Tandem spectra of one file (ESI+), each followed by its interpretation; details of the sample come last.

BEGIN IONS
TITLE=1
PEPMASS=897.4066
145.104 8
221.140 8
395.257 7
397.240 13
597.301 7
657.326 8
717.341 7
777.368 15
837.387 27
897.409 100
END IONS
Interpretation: Best ion formula, uncertain: C42H66NaO19+. A better scan would help confirm this. RT = 5.8 min.
Assigned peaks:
m/z 397.240 C18H37O9+
m/z 597.301 C32H46NaO9+
m/z 717.341 C36H54NaO13+
m/z 837.387 C40H62NaO17+
m/z 897.409 C42H66NaO19+ (precursor)

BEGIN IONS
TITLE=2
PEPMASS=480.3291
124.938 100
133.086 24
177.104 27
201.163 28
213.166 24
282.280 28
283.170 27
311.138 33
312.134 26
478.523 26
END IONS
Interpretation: Not annotated. RT = 9.8 min

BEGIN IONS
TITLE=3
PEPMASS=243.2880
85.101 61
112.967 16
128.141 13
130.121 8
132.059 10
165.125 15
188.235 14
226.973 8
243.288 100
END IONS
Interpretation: Best ion formula, uncertain: C16H36N+. What was isolated is the M+1 isotope of that ion. RT = 9.7 min

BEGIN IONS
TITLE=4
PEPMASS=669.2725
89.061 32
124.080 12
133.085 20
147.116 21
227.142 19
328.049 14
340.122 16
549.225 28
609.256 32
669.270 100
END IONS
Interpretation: Fragments with one fitting formula: 147.116 C11H15+, 89.061 C4H9O2+. RT = 4.7 min

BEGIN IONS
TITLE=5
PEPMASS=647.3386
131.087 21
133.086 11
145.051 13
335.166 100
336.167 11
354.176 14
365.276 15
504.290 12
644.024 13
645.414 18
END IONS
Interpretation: Best ion formula, uncertain: C35H51O11+. A better scan would help confirm this. RT = 5.2 min

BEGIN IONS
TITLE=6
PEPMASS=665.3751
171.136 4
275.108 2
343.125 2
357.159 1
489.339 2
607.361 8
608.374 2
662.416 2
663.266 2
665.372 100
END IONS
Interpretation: Best ion formula, uncertain: C30H58NaO14+. Another ion of the same compound would help confirm this. RT = 5.0 min

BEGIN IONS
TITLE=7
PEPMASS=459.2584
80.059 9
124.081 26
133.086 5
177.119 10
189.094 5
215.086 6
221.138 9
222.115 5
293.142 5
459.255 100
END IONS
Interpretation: Unknown. RT = 4.0 min

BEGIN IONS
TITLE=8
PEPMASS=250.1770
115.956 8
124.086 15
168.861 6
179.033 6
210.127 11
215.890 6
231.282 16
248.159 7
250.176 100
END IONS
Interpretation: Ion formula C13H25NNaO2+; adduct and structure open. Another ion of the same compound would help confirm this. RT = 4.4 min

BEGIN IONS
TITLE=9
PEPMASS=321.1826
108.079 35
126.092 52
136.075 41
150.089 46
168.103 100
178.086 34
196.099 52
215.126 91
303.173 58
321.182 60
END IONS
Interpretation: Best ion formula, uncertain: C17H25N2O4+. A better scan would help confirm this. RT = 3.5 min

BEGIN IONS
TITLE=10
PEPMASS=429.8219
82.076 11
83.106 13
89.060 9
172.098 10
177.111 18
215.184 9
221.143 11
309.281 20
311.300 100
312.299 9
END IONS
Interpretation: Fragments with one fitting formula: 89.060 C4H9O2+. RT = 8.0 min

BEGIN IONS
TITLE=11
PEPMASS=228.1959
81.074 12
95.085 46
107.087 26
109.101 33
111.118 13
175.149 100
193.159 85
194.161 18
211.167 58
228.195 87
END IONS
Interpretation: Ion formula C13H26NO2+; adduct and structure open. A better scan would help confirm this. RT = 4.4 min.
Assigned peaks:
m/z 95.085 C7H11+
m/z 109.101 C8H13+
m/z 111.118 C8H15+
m/z 175.149 C13H19+
m/z 193.159 C13H21O+
m/z 228.195 C13H26NO2+ (precursor)

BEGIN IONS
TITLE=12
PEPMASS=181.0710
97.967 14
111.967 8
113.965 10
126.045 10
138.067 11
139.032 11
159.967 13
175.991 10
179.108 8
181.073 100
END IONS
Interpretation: Ion formula C7H9N4O2+; adduct and structure open. A better scan would help confirm this. RT = 1.0 min

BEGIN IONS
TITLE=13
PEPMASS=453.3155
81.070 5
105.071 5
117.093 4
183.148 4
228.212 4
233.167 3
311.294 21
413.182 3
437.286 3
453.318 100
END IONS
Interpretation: Likely Sorbitan stearate, CCCCCCCCCCCCCCCCCC(=O)OCC(O)C1OCC(O)C1O or a close isomer (C24H46O6, [M+Na]+). A better scan would help confirm this. RT = 8.0 min.
Assigned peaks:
m/z 81.070 C6H9+
m/z 311.294 C20H39O2+
m/z 437.286 C23H42NaO6+
m/z 453.318 C24H46NaO6+ (precursor)
Candidates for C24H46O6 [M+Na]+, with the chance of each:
Sorbitan stearate, CCCCCCCCCCCCCCCCCC(=O)OCC(O)C1OCC(O)C1O 36%
other 64%

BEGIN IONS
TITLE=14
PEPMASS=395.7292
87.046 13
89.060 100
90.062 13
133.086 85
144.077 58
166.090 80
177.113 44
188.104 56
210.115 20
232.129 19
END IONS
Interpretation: Fragments with one fitting formula: 89.060 C4H9O2+. RT = 3.2 min

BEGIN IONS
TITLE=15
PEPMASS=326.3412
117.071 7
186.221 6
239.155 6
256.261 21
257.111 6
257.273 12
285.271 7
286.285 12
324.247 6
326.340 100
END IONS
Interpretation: Best ion formula, uncertain: C21H44NO+. RT = 8.1 min

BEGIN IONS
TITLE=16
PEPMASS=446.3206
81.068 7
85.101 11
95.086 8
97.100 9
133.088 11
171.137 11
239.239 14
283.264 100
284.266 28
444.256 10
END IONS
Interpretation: Fragments with one fitting formula: 97.100 C7H13+, 85.101 C6H13+. RT = 7.4 min

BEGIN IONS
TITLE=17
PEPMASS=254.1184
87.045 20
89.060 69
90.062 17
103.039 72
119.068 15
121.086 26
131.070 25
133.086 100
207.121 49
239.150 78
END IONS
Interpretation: Fragments with one fitting formula: 121.086 C5H13O3+, 103.039 C4H7O3+, 89.060 C4H9O2+, 87.045 C4H7O2+. RT = 1.9 min

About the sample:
Organism: Homo sapiens
Acquired on: maXis
Study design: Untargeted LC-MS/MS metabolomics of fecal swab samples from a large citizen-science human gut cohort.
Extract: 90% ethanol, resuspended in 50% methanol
Material: feces
Clinical group: unhealthy (not otherwise specified)
Title: AmericanGut3K dataset
